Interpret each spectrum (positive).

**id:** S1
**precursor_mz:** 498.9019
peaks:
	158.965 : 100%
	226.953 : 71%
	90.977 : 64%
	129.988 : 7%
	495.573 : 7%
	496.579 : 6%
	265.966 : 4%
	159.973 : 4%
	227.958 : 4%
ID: Likely salt cluster ion: C7H3O10F6Na6+. Confidence 0.96. Retention time: 675 s.

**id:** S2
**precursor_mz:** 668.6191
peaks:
	311.296 : 100% = C20H39O2+
	283.264 : 94% = C18H35O2+
	668.618 : 45% = C41H82NO5+ precursor
	226.952 : 32%
	312.299 : 22%
	284.267 : 21%
	158.965 : 14%
	90.977 : 7%
	265.966 : 6%
	362.924 : 4%
ID: Best ion formula, uncertain: C41H82NO5+. Retention time: 671 s.

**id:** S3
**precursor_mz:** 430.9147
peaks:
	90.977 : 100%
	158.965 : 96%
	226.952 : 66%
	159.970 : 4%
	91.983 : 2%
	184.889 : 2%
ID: Likely salt cluster ion: C6H6O12Na7+. Confidence 0.84. Retention time: 732 s.

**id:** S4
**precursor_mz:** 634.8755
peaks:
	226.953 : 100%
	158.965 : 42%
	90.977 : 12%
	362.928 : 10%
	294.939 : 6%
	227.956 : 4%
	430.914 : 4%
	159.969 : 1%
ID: Reads as inorganic or metal-containing ion. Confidence 0.80. Retention time: 730 s.

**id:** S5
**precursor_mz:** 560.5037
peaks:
	560.503 : 100% = C34H67NNaO3+ precursor
	264.269 : 20% = C18H34N+
	282.278 : 5%
	226.949 : 4%
	158.968 : 4%
	161.102 : 4%
ID: Probably Cer 34:1;O2, C34H67NO3, as [M+Na]+. This ion alone may not settle the call. Confidence 0.73. Retention time: 652 s.

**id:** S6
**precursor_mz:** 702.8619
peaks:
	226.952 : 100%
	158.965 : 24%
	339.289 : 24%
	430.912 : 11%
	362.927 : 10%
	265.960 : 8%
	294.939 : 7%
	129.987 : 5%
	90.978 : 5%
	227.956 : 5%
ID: Likely salt cluster ion: C7H14O21P2Na9+. This scan alone may not settle the call. Confidence 0.77. Retention time: 665 s.

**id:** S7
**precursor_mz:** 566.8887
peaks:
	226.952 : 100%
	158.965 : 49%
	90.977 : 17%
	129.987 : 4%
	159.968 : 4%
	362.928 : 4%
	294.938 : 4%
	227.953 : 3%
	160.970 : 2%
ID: Reads as inorganic or metal-containing ion. Confidence 0.80. Retention time: 683 s.

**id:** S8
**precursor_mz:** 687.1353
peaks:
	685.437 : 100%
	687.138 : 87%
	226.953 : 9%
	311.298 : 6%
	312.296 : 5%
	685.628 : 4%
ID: Reads as inorganic or metal-containing ion. This scan alone may not settle the call. Confidence 0.76. Retention time: 691 s.

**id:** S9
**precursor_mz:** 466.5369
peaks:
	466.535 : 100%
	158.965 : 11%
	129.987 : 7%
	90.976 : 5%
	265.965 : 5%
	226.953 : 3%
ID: Reads as inorganic or metal-containing ion. Confidence 0.80. Retention time: 675 s.

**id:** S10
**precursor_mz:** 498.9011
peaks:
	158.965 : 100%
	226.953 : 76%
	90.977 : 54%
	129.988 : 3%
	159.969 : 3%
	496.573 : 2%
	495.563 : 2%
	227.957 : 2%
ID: Likely salt cluster ion: C7H3O10F6Na6+. Confidence 0.96. Retention time: 706 s.

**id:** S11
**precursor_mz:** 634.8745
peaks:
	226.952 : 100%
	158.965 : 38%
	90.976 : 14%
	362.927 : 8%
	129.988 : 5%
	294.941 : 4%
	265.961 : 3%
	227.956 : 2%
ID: Reads as inorganic or metal-containing ion. Confidence 0.80. Retention time: 694 s.

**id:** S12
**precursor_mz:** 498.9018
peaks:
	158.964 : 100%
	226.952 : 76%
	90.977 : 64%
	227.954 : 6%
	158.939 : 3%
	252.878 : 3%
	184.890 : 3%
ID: Likely salt cluster ion: C7H3O10F6Na6+. Confidence 0.96. Retention time: 733 s.

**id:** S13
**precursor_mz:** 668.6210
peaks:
	283.264 : 100% = C18H35O2+
	311.296 : 85% = C20H39O2+
	226.952 : 46%
	668.621 : 36% = C41H82NO5+ precursor
	158.964 : 25%
	284.270 : 19%
	312.296 : 18%
	90.977 : 8%
	265.965 : 8%
	666.804 : 5%
ID: Best ion formula, uncertain: C41H82NO5+. Retention time: 701 s.

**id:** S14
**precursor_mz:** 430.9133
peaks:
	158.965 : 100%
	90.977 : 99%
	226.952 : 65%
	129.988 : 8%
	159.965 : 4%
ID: Reads as inorganic or metal-containing ion. Confidence 0.80. Retention time: 674 s.

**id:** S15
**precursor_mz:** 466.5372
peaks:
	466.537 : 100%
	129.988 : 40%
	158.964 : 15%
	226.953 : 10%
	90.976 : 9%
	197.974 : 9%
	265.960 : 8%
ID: Reads as inorganic or metal-containing ion. Confidence 0.80. Retention time: 711 s.

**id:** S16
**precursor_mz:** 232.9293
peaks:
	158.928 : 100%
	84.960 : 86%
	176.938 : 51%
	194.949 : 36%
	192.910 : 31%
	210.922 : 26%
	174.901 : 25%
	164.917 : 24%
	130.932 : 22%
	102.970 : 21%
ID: Reads as inorganic or metal-containing ion. Confidence 0.80. Retention time: 739 s.

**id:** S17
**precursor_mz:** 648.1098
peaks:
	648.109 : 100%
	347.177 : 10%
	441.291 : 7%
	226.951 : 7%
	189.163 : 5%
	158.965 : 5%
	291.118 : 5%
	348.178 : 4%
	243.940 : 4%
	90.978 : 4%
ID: Reads as inorganic or metal-containing ion. This scan alone may not settle the call. Confidence 0.78. Retention time: 655 s.

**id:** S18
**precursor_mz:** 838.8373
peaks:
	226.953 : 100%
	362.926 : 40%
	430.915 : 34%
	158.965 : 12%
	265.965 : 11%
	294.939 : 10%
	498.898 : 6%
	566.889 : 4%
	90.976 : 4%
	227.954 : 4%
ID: Likely salt cluster ion: C12H8O20F6Na11+. Confidence 0.89. Retention time: 715 s.

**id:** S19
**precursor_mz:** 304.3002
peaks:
	304.302 : 100% = C21H38N+ precursor
	80.049 : 23% = C5H6N+
	212.237 : 7% = C14H30N+ (loss of C7H8)
ID: Tentatively Cetylpyridinium, CCCCCCCCCCCCCCCC[n+]1ccccc1 or a related isomer (C21H38N, [M]+). Class: Pyridines and derivatives. Confidence 0.66. Retention time: 729 s.
Ranked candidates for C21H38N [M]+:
- Cetylpyridinium, CCCCCCCCCCCCCCCC[n+]1ccccc1 0.66
- Benzododecinium, CCCCCCCCCCCC[N+](C)(C)Cc1ccccc1 0.06
- none of these 0.28

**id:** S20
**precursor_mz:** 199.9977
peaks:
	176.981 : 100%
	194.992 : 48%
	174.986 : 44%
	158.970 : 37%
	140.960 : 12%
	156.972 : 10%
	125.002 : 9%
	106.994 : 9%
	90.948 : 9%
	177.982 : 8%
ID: Reads as inorganic or metal-containing ion. Confidence 0.80. Retention time: 743 s.

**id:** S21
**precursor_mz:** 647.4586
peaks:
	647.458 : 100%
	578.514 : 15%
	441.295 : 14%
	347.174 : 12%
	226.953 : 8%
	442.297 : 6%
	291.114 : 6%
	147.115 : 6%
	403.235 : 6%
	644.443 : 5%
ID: Ion formula C42H64O3P+; adduct and structure open. This scan alone may not settle the call. Retention time: 649 s.

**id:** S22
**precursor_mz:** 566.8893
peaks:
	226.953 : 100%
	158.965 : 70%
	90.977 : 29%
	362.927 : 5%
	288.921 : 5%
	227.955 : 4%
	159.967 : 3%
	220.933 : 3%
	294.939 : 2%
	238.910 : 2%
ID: Reads as inorganic or metal-containing ion. Confidence 0.80. Retention time: 733 s.

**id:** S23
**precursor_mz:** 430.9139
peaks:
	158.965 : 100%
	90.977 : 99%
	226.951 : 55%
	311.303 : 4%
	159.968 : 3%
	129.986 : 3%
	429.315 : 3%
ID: Reads as inorganic or metal-containing ion. Confidence 0.80. Retention time: 707 s.

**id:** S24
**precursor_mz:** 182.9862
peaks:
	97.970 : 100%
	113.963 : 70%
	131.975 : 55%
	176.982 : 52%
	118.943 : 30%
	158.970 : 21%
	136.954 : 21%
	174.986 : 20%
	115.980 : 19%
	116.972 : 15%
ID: Reads as inorganic or metal-containing ion. Confidence 0.80. Retention time: 751 s.

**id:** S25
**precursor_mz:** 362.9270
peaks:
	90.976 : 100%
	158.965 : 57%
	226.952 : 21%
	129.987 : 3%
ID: Reads as inorganic or metal-containing ion. Confidence 0.80. Retention time: 717 s.

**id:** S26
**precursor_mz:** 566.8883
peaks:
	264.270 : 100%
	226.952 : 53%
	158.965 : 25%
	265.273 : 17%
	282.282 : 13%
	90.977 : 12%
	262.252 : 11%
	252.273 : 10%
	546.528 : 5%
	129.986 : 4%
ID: Reads as inorganic or metal-containing ion. This scan alone may not settle the call. Confidence 0.69. Retention time: 655 s.

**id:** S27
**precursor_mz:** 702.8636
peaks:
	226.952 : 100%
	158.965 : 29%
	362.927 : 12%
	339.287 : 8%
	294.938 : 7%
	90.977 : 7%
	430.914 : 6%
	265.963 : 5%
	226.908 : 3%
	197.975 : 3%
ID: Likely salt cluster ion: C7H14O21P2Na9+. This scan alone may not settle the call. Confidence 0.64. Retention time: 699 s.

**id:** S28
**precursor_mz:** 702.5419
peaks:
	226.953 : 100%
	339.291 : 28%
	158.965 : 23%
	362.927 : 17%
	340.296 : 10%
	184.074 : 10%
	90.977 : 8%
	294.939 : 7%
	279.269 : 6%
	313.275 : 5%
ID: Ion formula C39H77NO7P+; adduct and structure open. Much of the strong signal is not assigned to this ion. Retention time: 730 s.

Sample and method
Species: Mus musculus
Mass spectrometer: impact
Preparation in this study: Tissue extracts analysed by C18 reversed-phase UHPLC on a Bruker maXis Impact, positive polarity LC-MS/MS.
Method: C18 RP-UHPLC positive maXis Impact
Material: vagina
Tags: SEED Grants, Mouse, Metabolomics, Vaginal Microbiome
